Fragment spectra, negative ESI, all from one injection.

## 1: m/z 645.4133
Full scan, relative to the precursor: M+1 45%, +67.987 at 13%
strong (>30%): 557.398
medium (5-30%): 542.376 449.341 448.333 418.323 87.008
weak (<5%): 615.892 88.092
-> Formula candidates: C41H57O6- (86% of fragment height). Observed at 2.6 min. Collision energy 35.

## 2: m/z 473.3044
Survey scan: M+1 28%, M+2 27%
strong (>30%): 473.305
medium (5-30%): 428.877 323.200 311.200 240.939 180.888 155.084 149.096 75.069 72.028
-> [M-H]- of C32H42O3; best candidate, uncertain: CC(C)(C)c1ccc(O)c(Cc2cc(C(C)(C)C)cc(Cc3cc(C(C)(C)C)ccc3O)c2O)c1. Observed at 2.8 min. Collision energy 35.

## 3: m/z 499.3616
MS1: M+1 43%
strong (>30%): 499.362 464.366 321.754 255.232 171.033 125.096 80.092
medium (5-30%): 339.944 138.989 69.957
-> The ion is C28H51O7-. This scan alone may not settle the call. Observed at 2.7 min. Collision energy 35.

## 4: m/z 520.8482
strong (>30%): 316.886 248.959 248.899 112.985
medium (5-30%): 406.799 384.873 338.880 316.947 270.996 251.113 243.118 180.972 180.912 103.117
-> Likely inorganic or metal-containing ion. (p = 0.80) The spectrum may be mixed. Observed at 2.7 min. Collision energy 35.

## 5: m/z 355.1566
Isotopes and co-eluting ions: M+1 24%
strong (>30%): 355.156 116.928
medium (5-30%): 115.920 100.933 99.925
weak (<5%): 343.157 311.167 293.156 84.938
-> Likely iron adduct ion: FeC17H31O4-. (p = 0.54). Observed at 2.8 min. Collision energy 35.

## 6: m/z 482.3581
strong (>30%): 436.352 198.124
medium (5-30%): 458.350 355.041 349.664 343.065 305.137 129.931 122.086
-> Tentative composition C26H48N3O5-. This scan alone may not settle the call. (p = 0.75) The spectrum may be mixed. Observed at 2.8 min. Collision energy 35.
Annotated peaks: 198.124 = C9H16N3O2-; 436.352 = C25H46N3O3- (loss of CH2O2)

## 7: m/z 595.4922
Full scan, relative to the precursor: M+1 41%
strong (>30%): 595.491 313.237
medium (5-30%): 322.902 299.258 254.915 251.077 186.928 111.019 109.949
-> The ion is C36H67O6-. This scan alone may not settle the call. Observed at 2.7 min. Collision energy 35.

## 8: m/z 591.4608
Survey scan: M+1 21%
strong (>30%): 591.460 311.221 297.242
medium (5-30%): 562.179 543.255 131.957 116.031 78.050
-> Tentative composition C36H63O6-. This scan alone may not settle the call. Observed at 2.8 min. Collision energy 35.

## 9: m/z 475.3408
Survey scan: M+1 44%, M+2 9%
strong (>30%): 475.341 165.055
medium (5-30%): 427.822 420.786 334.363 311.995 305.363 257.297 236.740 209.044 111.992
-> The ion is C29H47O5-. This scan alone may not settle the call. (p = 0.97). Observed at 2.7 min. Collision energy 35.
Annotated peaks: 165.055 = C9H9O3-; 209.044 = C10H9O5-; 475.341 = C29H47O5- precursor

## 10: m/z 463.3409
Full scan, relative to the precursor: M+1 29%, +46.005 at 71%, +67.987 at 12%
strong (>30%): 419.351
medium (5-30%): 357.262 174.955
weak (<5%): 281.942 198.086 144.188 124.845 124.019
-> Tentative composition C28H47O5-. (p = 0.66). Observed at 2.7 min. Collision energy 35.
Annotated peaks: 357.262 = C20H37O5-; 419.351 = C27H47O3- (loss of CO2)

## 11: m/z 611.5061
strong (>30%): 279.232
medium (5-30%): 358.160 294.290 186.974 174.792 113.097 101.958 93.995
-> C40H67O4-; most likely C40H68O4 as [M-H]-. No structure assigned. Class: Fatty Acyls. This scan alone may not settle the call. (p = 0.89) The spectrum may be mixed. Observed at 2.6 min. Collision energy 35.
Chance of each structure for C40H68O4 [M-H]-: CCCCCC=CCC=CCC=CC(CCCCCCCC(=O)O)OC(=O)CCCCCCCC=CCC=CCCCCC, p=26%; CCCCCC=CCC=CCCCCCCCC(=O)OCC=CCOC(=O)CCCCCCCC=CCC=CCCCCC, p=4%; CCC=CCC=CCC=CCC=CCCCCCCCCC(=O)OC(C=CCCCCCCCC)CCCCCCC(=O)O, p=3%; something else, p=67%
Annotated peaks: 113.097 = C7H13O-; 279.232 = C18H31O2-

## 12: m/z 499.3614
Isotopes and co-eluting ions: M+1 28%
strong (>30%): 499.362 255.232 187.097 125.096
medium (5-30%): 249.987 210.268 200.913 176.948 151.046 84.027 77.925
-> Tentative composition C28H51O7-. Observed at 2.6 min. Collision energy 35.
Annotated peaks: 125.096 = C8H13O-; 187.097 = C9H15O4-; 255.232 = C16H31O2-; 499.362 = C28H51O7- precursor

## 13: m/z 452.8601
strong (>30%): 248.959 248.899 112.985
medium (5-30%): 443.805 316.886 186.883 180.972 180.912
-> Likely inorganic or metal-containing ion. (p = 0.80) The spectrum may be mixed. Observed at 2.7 min. Collision energy 35.

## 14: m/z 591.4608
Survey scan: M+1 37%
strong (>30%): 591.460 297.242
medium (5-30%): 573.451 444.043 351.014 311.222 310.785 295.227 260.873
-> Tentative composition C36H63O6-. (p = 0.76). Observed at 2.7 min. Collision energy 35.
Annotated peaks: 295.227 = C18H31O3-; 297.242 = C18H33O3-; 311.222 = C18H31O4-; 573.451 = C36H61O5- (loss of H2O); 591.460 = C36H63O6- precursor

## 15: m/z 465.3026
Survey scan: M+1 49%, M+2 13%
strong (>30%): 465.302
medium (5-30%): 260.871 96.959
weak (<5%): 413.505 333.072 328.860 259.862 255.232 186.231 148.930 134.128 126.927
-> [M-H]- of C27H46O4S; a weak lead is cholesterol sulfate, CC(C)CCCC(C)C1CCC2C3CC=C4CC(OS(=O)(=O)O)CCC4(C)C3CCC12C or something close to it. (p = 0.60). Observed at 2.8 min. Collision energy 35.
Chance of each structure for C27H46O4S [M-H]-: cholesterol sulfate, CC(C)CCCC(C)C1CCC2C3CC=C4CC(OS(=O)(=O)O)CCC4(C)C3CCC12C, p=28%; CC(CCC(C)(C)C)C1CCC2C3CC=C4CC(OS(=O)(=O)O)CCC4(C)C3CCC12C, p=3%; something else, p=69%
Annotated peaks: 96.959 = HO4S-; 255.232 = C16H31O2-; 465.302 = C27H45O4S- precursor

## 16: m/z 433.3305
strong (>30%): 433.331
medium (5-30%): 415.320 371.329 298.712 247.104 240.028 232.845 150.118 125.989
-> Tentative composition C27H45O4-. Observed at 2.6 min. Collision energy 35.

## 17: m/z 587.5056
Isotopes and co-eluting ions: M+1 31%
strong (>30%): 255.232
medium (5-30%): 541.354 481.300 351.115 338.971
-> C38H67O4-; most likely C38H68O4 as [M-H]-. No structure assigned. (p = 0.70). Observed at 2.8 min. Collision energy 35.
Chance of each structure for C38H68O4 [M-H]-: 9-hexadecanoyloxydocosa-10,13,16-trienoic acid, CCCCCC=CCC=CCC=CC(CCCCCCCC(=O)O)OC(=O)CCCCCCCCCCCCCCC, p=29%; something else, p=71%
Annotated peaks: 255.232 = C16H31O2-

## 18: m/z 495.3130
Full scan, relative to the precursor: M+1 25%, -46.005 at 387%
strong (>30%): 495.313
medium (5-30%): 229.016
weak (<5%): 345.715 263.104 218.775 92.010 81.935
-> The ion is C28H47O5S-. Class: Prenol lipids. This scan alone may not settle the call. (p = 0.91). Observed at 2.7 min. Collision energy 35.
Annotated peaks: 229.016 = C9H9O5S-; 495.313 = C28H47O5S- precursor

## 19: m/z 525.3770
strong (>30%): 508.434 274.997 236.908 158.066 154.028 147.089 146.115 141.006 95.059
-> Tentative composition C30H53O7-. This scan alone may not settle the call. Much of the strong signal is not assigned to this ion. Observed at 2.7 min. Collision energy 35.

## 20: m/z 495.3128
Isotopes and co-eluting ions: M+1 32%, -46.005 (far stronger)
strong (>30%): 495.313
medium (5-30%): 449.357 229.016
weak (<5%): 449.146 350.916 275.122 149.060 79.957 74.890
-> The ion is C28H47O5S-. Class: Prenol lipids. This scan alone may not settle the call. (p = 0.91). Observed at 2.8 min. Collision energy 35.
Annotated peaks: 149.060 = C9H9O2-; 229.016 = C9H9O5S-; 495.313 = C28H47O5S- precursor

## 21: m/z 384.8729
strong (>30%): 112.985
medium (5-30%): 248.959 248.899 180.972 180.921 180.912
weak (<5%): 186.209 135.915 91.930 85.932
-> Likely inorganic or metal-containing ion. (p = 0.80) The spectrum may be mixed. Observed at 2.7 min. Collision energy 35.

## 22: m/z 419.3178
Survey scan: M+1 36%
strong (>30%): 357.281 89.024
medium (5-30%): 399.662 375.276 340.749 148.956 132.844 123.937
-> Formula candidates: C26H43O4- (38% of fragment height). Observed at 2.7 min. Collision energy 35.

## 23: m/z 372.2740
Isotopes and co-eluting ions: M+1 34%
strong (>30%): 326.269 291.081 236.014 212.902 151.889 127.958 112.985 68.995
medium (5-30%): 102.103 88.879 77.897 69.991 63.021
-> The ion is C20H38NO5-. This scan alone may not settle the call. Much of the strong signal is not assigned to this ion. Observed at 2.7 min. Collision energy 35.

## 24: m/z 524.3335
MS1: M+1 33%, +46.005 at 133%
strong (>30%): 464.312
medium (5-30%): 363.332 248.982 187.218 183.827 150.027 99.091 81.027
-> Tentative composition C25H51NO8P-. This scan alone may not settle the call. Observed at 2.6 min. Collision energy 35.

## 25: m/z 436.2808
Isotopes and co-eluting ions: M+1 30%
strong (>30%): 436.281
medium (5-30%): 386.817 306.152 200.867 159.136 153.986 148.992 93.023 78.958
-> The ion is C21H43NO6P-. This scan alone may not settle the call. Observed at 2.7 min. Collision energy 35.

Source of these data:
Source: Homo sapiens
MS platform: Obitrap ID-X Tribrid
Sample metadata: time: 790 days post-mortem; method: HILIC, negative ESI, metabolomics; clinical group: deceased body donor; decomposition stage: Skeletonised; material: tibial bone
Title: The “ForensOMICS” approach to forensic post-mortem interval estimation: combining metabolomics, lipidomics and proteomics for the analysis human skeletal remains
